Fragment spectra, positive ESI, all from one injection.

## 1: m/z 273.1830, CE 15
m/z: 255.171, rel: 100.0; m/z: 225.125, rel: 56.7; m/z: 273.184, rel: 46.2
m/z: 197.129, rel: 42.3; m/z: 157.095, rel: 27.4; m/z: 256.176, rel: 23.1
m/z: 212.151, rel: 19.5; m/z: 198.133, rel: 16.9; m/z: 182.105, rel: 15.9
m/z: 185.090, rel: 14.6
Precursor loses H2O to 255.171. Likely Galaxolidone, CC1COC(=O)c2cc3c(cc21)C(C)(C)C(C)C3(C)C or a close isomer (C18H24O2, [M+H]+). Observed at 12.2 min.

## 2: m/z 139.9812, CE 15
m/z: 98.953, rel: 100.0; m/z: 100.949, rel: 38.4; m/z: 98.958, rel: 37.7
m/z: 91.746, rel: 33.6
Likely inorganic or metal-containing ion. This scan alone may not settle the call. (p = 0.78). Observed at 12.5 min.

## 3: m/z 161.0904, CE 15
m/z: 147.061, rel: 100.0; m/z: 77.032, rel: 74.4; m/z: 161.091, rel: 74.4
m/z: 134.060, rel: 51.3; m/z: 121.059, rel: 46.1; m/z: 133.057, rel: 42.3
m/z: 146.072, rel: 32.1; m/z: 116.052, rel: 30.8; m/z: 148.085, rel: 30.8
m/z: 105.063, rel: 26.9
Best ion formula, uncertain: C6H13N2O3+. This scan alone may not settle the call. Much of the strong signal is not assigned to this ion. Observed at 11.7 min.

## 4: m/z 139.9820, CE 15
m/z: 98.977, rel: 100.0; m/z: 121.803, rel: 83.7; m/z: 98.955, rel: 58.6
Likely inorganic or metal-containing ion. This scan alone may not settle the call. (p = 0.78). Observed at 11.6 min.

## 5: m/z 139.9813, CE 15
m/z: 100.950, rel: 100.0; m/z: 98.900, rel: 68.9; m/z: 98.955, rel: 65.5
Likely inorganic or metal-containing ion. This scan alone may not settle the call. (p = 0.78). Observed at 11.8 min.

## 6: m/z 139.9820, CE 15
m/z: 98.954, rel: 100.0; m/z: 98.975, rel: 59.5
Likely inorganic or metal-containing ion. This scan alone may not settle the call. (p = 0.78). Observed at 11.7 min.

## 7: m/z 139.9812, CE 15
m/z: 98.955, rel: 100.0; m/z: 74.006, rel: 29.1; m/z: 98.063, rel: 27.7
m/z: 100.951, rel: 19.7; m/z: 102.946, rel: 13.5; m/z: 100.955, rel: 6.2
Likely inorganic or metal-containing ion. This scan alone may not settle the call. (p = 0.76). Observed at 12.1 min.

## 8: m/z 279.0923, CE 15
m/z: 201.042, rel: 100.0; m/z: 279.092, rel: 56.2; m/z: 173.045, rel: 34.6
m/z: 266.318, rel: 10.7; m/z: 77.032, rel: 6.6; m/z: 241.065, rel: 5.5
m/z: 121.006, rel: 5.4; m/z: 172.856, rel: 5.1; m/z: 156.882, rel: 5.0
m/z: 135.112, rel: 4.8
Composition C18H16OP+; not identified further. Much of the strong signal is not assigned to this ion. Observed at 11.6 min.

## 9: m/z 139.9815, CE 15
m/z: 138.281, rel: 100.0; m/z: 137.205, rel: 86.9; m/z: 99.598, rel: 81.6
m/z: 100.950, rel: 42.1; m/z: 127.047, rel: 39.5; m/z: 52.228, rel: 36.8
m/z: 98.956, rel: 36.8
Likely inorganic or metal-containing ion. This scan alone may not settle the call. (p = 0.78). Observed at 11.6 min.

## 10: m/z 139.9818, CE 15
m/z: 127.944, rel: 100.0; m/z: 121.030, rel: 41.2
Likely inorganic or metal-containing ion. This scan alone may not settle the call. (p = 0.73). Observed at 11.8 min.

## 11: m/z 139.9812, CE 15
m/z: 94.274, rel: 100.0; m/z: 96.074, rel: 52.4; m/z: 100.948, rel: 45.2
Likely inorganic or metal-containing ion. This scan alone may not settle the call. (p = 0.76). Observed at 12.1 min.

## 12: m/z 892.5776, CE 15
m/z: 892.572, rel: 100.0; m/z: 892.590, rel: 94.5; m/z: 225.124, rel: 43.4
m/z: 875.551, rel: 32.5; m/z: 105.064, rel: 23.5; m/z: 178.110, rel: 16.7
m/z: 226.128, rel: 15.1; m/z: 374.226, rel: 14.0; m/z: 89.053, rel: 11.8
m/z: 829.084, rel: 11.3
Precursor loses NH3 to 875.551. Observed at 11.9 min.

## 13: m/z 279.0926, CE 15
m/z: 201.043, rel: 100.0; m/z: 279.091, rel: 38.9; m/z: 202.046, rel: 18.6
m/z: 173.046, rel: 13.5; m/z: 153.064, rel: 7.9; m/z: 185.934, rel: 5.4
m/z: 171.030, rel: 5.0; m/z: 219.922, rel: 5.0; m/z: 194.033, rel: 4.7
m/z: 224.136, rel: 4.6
Precursor loses C6H6 to 201.043. Tentatively Triphenylphosphine oxide, O=P(c1ccccc1)(c1ccccc1)c1ccccc1 (C18H15OP, [M+H]+). Much of the strong signal is not assigned to this ion. Observed at 12.6 min.

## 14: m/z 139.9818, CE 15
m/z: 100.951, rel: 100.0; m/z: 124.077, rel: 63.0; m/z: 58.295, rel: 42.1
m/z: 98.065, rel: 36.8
Likely inorganic or metal-containing ion. This scan alone may not settle the call. (p = 0.78). Observed at 12.5 min.

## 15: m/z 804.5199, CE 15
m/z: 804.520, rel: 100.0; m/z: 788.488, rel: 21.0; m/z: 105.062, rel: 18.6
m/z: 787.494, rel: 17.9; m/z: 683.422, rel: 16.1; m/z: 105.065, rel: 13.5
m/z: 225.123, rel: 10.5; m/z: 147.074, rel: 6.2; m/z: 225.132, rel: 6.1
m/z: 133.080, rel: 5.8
Precursor loses NH3 to 787.494. Observed at 11.9 min.

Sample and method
Acquired on: Waters SYNAPT G2-S
